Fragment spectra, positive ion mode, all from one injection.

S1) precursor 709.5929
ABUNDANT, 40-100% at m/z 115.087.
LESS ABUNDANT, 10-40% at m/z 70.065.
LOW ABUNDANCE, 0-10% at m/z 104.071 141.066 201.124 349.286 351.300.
Fragments with one fitting formula: 141.066 C6H9N2O2+, 115.087 C5H11N2O+, 70.065 C4H8N+. Formula candidates: C42H81N2O4S+ (score 0.11, explains 90%). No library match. RT 1334 s.

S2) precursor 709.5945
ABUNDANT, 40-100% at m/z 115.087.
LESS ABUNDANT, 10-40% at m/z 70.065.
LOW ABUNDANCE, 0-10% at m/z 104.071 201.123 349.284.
Fragments with one fitting formula: 115.087 C5H11N2O+, 70.065 C4H8N+. Formula candidates: C38H81N2O9+ (score 0.15, explains 100%). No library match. RT 1336 s.

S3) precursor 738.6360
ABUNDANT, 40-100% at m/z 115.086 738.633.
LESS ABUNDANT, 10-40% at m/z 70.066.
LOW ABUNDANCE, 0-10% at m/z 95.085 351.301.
Ion formula probably C43H84N3O6+. Another ion of the same compound would help confirm this. Confidence 0.51. RT 1340 s.
Annotated peaks: 70.066: C4H8N+ | 95.085: C7H11+ | 115.086: C5H11N2O+ | 351.301: C21H39N2O2+ | 738.633: C43H84N3O6+ (precursor)

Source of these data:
Species: Vibrio
Mass spectrometer: impact II
Extract: Wet
Strain: Of-T6-17
Medium: agar
Project: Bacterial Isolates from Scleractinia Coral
